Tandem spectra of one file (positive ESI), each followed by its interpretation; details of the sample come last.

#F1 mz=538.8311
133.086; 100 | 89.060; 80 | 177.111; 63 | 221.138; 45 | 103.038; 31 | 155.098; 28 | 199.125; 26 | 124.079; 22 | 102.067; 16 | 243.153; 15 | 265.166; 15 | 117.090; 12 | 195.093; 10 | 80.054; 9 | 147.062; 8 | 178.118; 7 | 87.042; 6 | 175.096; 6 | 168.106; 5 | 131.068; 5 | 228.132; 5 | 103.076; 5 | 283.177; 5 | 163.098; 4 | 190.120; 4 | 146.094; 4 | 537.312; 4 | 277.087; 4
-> By mass alone: 133.086 C6H13O3+, 89.060 C4H9O2+. Formula: undetermined. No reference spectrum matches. Eluted at 3.5 min.

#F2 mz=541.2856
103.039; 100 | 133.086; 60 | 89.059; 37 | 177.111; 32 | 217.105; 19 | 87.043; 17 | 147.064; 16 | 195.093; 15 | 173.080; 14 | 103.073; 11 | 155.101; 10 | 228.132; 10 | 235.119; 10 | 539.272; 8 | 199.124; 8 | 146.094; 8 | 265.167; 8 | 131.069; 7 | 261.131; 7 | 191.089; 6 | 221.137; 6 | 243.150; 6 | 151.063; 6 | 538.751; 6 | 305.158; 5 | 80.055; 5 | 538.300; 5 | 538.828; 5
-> By mass alone: 133.086 C6H13O3+, 103.039 C4H7O3+, 89.059 C4H9O2+. Formula: undetermined. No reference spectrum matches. Eluted at 3.5 min.

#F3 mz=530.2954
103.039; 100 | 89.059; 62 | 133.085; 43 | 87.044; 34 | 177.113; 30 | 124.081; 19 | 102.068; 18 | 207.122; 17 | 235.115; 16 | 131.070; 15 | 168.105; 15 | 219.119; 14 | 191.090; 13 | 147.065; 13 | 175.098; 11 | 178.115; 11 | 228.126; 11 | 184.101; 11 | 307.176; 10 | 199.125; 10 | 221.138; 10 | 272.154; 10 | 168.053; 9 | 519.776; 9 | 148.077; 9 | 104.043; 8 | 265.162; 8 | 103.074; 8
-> By mass alone: 147.065 C6H11O4+, 133.085 C6H13O3+, 103.039 C4H7O3+, 89.059 C4H9O2+, 87.044 C4H7O2+. Formula: undetermined. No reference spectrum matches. Eluted at 3.5 min.

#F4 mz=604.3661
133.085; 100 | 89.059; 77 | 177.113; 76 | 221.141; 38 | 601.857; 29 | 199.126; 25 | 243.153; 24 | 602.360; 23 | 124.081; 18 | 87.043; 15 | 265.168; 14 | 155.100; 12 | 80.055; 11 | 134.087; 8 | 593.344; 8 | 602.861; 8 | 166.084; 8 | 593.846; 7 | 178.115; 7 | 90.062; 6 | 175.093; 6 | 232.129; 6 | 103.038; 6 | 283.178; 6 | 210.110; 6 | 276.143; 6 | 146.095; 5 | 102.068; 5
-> Tentative composition C30H54NO11+. A better scan would help confirm this. Confidence 0.84. Eluted at 3.6 min.

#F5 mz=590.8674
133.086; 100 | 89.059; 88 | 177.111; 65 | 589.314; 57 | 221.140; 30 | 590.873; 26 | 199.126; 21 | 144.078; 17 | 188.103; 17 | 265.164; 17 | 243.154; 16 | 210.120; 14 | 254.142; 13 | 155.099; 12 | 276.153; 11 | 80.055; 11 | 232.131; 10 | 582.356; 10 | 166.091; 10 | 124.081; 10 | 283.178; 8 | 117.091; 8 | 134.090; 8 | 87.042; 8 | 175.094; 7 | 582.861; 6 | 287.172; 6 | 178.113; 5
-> By mass alone: 133.086 C6H13O3+, 117.091 C6H13O2+, 89.059 C4H9O2+. Formula: undetermined. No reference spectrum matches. Eluted at 3.6 min.

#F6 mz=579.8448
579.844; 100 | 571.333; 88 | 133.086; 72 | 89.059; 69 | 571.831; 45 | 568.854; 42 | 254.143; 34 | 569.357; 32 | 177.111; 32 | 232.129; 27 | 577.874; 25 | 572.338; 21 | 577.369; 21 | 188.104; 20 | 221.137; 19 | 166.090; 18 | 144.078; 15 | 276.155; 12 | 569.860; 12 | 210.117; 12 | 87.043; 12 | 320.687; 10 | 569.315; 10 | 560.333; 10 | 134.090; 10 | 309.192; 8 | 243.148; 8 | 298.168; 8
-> By mass alone: 133.086 C6H13O3+, 89.059 C4H9O2+, 87.043 C4H7O2+. Formula: undetermined. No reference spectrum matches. Eluted at 3.5 min.

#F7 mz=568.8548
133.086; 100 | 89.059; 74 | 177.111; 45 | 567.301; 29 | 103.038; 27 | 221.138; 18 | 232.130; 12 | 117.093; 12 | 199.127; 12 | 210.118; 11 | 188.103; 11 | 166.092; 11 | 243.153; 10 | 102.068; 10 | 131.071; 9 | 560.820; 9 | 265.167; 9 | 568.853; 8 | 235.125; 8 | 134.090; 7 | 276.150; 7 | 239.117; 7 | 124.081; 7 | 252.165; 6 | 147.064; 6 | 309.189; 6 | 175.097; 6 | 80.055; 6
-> By mass alone: 133.086 C6H13O3+, 103.038 C4H7O3+, 89.059 C4H9O2+. Formula: undetermined. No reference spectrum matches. Eluted at 3.6 min.

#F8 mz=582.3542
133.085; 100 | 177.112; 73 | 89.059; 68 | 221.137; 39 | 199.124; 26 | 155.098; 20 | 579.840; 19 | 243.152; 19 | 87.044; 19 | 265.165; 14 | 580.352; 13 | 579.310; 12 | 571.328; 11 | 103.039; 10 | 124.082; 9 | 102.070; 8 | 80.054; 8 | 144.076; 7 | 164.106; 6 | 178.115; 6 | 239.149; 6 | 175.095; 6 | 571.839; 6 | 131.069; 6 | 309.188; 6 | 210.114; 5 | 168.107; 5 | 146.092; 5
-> By mass alone: 144.076 C5H10N3O2+, 133.085 C6H13O3+, 103.039 C4H7O3+, 89.059 C4H9O2+, 87.044 C4H7O2+. Formula: undetermined. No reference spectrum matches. Eluted at 3.6 min.

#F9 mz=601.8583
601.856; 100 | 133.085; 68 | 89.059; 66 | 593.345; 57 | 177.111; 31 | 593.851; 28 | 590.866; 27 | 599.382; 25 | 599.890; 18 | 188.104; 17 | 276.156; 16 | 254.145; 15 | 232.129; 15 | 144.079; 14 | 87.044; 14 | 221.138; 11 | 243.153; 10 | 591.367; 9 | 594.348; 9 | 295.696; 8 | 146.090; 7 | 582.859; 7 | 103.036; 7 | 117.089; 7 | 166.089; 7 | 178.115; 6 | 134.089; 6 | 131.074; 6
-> By mass alone: 89.059 C4H9O2+, 87.044 C4H7O2+. Formula: undetermined. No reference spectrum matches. Eluted at 3.6 min.

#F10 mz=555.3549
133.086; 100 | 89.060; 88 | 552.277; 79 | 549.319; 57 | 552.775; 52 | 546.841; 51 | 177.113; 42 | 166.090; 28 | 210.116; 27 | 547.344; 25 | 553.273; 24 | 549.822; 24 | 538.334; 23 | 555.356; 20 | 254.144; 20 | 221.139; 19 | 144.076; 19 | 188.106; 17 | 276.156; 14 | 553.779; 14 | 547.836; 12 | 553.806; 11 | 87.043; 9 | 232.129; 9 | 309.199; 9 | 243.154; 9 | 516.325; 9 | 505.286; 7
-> Tentative composition C30H51O9+. A better scan would help confirm this. Much of the strong signal is not assigned to this ion. Eluted at 3.5 min.

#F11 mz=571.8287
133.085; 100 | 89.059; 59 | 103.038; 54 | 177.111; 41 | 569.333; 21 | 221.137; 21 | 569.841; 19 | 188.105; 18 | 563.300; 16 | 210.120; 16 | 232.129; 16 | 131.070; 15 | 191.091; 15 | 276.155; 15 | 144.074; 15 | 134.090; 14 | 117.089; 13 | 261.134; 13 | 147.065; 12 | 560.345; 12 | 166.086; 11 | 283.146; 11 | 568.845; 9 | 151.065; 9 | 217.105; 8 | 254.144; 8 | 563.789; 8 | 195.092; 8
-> By mass alone: 131.070 C6H11O3+, 89.059 C4H9O2+. Formula: undetermined. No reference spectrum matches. Eluted at 3.6 min.

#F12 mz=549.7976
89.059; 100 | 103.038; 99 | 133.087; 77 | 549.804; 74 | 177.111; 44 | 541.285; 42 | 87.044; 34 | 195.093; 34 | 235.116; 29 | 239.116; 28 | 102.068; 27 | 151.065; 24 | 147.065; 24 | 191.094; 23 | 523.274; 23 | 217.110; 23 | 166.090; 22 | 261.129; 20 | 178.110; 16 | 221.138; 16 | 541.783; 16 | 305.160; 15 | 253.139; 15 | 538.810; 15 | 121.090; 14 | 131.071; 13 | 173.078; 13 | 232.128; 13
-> By mass alone: 103.038 C4H7O3+, 87.044 C4H7O2+. Formula: undetermined. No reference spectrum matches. Eluted at 3.5 min.

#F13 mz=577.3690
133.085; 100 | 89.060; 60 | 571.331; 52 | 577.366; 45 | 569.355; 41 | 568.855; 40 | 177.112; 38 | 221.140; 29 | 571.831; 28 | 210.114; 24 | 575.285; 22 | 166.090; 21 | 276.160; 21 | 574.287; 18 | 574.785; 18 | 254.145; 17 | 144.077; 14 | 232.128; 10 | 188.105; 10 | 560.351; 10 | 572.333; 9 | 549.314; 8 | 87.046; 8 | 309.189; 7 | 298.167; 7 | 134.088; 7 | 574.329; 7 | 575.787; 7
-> By mass alone: 89.060 C4H9O2+. Formula: undetermined. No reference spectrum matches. Eluted at 3.5 min.

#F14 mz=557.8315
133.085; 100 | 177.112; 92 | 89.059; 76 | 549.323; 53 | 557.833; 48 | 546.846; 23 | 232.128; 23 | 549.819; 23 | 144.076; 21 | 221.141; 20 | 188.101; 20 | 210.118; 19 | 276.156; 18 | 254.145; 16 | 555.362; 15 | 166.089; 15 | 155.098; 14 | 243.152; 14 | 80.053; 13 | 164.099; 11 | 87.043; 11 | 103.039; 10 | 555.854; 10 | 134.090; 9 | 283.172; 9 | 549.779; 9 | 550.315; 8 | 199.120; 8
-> By mass alone: 89.059 C4H9O2+, 87.043 C4H7O2+. Formula: undetermined. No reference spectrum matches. Eluted at 3.5 min.

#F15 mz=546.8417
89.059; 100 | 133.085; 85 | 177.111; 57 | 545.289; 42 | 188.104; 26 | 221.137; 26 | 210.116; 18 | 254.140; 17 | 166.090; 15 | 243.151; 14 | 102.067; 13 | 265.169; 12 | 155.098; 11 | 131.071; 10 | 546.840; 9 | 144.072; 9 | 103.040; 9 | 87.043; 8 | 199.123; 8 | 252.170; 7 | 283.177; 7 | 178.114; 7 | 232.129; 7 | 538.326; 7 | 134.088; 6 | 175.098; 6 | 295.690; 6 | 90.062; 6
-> By mass alone: 133.085 C6H13O3+, 131.071 C6H11O3+, 89.059 C4H9O2+, 87.043 C4H7O2+. Formula: undetermined. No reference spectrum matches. Eluted at 3.5 min.

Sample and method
Organism or sample type: Homo sapiens
MS platform: maXis
Study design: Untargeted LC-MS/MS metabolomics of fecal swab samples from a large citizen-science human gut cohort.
Material: feces
Extract: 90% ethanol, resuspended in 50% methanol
Clinical group: unhealthy (not otherwise specified)
Project: AmericanGut3K dataset
